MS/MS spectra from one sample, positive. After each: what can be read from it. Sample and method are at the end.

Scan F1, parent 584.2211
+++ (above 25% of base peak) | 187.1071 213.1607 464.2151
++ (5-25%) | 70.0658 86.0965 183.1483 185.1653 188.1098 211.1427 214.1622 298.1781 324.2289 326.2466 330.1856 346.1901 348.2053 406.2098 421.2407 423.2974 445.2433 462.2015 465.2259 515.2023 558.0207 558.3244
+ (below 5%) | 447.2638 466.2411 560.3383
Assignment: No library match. Formula: undetermined. Low-mass fragments fit 86.0965 C5H12N+, 70.0658 C4H8N+. tR 4.6 min.

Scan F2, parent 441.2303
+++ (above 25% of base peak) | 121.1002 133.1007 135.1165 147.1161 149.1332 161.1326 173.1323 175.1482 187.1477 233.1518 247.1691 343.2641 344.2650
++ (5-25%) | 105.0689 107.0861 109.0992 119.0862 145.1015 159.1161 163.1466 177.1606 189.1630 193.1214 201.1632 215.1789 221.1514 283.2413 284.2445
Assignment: The ion is C23H37O6S+. Likely class: Steroids and steroid derivatives. tR 4.6 min.
Possible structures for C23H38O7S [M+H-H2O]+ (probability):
- CC(CC(=O)O)C1CCC2C3C(O)CC4CC(OS(=O)(=O)O)CCC4(C)C3CCC12C (in silico) (0.07)
- CC(CC(=O)O)C1CCC2C3CCC4CC(OS(=O)(=O)O)CCC4(C)C3CC(O)C12C (in silico) (0.06)
- something else (0.87)

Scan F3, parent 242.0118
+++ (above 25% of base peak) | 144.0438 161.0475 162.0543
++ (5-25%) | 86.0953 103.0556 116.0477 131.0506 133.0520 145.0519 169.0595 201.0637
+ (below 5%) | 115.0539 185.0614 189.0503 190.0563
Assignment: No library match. Ranked ion formulas (unconfirmed): C9H8NO5S+, score 0.64. If right, neutral C9H7NO5S, [M+H]+. Losses from the precursor: SO3 to 162.0543. tR 1.8 min.

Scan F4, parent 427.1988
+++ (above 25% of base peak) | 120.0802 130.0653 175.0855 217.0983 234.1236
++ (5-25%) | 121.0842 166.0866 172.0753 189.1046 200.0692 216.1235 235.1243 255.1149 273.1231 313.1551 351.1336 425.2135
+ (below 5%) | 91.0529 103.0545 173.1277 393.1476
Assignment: Likely Asn-Phe-Phe, NC(=O)CC(N)C(=O)NC(Cc1ccccc1)C(=O)NC(Cc1ccccc1)C(=O)O or a close isomer (C22H26N4O5, [M+H]+). Likely class: Polypeptides. tR 3.4 min.
Possible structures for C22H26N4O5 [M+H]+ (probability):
- Asn-Phe-Phe, NC(=O)CC(N)C(=O)NC(Cc1ccccc1)C(=O)NC(Cc1ccccc1)C(=O)O (0.77)
- something else (0.23)

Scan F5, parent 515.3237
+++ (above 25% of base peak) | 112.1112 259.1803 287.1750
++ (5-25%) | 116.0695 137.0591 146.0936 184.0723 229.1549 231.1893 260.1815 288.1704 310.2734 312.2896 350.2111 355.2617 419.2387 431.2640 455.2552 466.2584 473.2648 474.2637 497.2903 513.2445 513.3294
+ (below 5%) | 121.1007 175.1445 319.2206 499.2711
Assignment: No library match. Formula: undetermined. Low-mass fragments fit 116.0695 C5H10NO2+, 112.1112 C7H14N+. tR 4.9 min.

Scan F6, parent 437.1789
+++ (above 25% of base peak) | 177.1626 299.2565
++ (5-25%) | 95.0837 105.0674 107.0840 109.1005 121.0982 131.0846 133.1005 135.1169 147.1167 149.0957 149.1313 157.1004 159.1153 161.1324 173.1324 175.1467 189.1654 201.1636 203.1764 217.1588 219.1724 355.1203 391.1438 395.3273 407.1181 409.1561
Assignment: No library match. Formula: undetermined. Low-mass fragments fit 159.1153 C12H15+, 149.1313 C11H17+, 133.1005 C10H13+. tR 5.9 min.

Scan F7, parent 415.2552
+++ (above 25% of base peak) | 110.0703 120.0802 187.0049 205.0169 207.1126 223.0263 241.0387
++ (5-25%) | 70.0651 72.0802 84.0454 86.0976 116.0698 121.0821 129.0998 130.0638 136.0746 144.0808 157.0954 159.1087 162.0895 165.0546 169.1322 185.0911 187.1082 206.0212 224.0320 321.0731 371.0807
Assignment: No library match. Formula: undetermined. Low-mass fragments fit 144.0808 C10H10N+, 120.0802 C8H10N+, 110.0703 C5H8N3+. Commonly read as 120.0802 (phenylalanine immonium), 110.0703 (histidine immonium), though other structures fit. tR 2.8 min.

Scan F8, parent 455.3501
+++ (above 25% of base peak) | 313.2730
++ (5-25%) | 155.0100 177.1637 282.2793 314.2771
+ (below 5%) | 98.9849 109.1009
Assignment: Tentative composition C30H47O3+. A better scan would help confirm this. tR 6.4 min.

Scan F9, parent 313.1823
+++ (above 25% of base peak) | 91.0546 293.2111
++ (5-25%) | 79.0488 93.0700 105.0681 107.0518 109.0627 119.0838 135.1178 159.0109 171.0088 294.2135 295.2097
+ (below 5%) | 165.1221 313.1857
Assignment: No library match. Formula: undetermined. Low-mass fragments fit 93.0700 C7H9+, 91.0546 C7H7+. Commonly read as 91.0546 (benzyl or tropylium), though other structures fit. tR 6.2 min.

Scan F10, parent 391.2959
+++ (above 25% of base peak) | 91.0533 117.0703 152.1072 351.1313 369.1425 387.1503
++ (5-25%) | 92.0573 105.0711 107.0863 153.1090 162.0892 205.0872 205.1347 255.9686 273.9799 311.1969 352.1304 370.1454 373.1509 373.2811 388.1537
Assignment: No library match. Formula: undetermined. Low-mass fragments fit 152.1072 C9H14NO+, 117.0703 C9H9+, 91.0533 C7H7+. Commonly read as 91.0533 (benzyl or tropylium), though other structures fit. tR 6.3 min.

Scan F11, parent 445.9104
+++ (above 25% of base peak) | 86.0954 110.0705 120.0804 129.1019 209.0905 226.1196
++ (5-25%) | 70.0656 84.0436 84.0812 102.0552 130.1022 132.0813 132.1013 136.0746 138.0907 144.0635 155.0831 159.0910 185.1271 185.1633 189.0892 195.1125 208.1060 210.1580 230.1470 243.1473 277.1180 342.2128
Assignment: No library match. Formula: undetermined. Low-mass fragments fit 120.0804 C8H10N+, 110.0705 C5H8N3+, 86.0954 C5H12N+. Commonly read as 120.0804 (phenylalanine immonium), 110.0705 (histidine immonium), 86.0954 (leucine or isoleucine immonium), though other structures fit. tR 3.5 min.

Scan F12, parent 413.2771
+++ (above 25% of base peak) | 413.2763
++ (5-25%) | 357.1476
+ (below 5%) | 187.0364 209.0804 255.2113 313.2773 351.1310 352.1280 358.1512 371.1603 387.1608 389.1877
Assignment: Tentative composition C23H38N2NaO3+. tR 6.3 min.

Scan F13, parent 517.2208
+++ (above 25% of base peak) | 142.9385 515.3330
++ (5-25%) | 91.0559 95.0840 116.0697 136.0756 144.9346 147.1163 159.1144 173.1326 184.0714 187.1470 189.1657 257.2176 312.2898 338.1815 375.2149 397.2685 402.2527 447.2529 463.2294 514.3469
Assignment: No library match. Formula: undetermined. Low-mass fragments fit 173.1326 C13H17+, 147.1163 C11H15+, 136.0756 C8H10NO+. tR 5.1 min.

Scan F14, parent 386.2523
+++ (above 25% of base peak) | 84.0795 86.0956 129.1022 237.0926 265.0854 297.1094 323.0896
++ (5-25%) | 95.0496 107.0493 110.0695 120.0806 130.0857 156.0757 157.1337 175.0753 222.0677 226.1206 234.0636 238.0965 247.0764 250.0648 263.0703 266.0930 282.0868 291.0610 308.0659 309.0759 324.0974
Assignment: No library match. Formula: undetermined. Low-mass fragments fit 129.1022 C6H13N2O+, 86.0956 C5H12N+, 84.0795 C5H10N+. Commonly read as 86.0956 (leucine or isoleucine immonium), 84.0795 (lysine or pipecolate immonium), though other structures fit. tR 3.3 min.

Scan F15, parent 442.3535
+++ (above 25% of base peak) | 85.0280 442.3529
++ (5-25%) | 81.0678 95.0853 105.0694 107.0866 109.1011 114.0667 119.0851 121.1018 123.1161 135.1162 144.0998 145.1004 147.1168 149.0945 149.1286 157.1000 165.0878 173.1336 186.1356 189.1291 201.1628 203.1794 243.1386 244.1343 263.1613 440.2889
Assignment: The ion is C25H48NO5+. Likely class: Fatty Acyls. A better scan would help confirm this. tR 5.5 min.

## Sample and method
Species: Mus musculus
Mass spectrometer: maXis
Sample: method: C18 reverse phase, positive ESI, Bruker maXis Impact; sex: female; material: feces; time: day 10; treatment: Salmonella infection; health: healthy; extract: 50% methanol
Dataset: SEED - Mouse Fecal Samples
Tags: mouse, fecal, CMI, SEED
MassIVE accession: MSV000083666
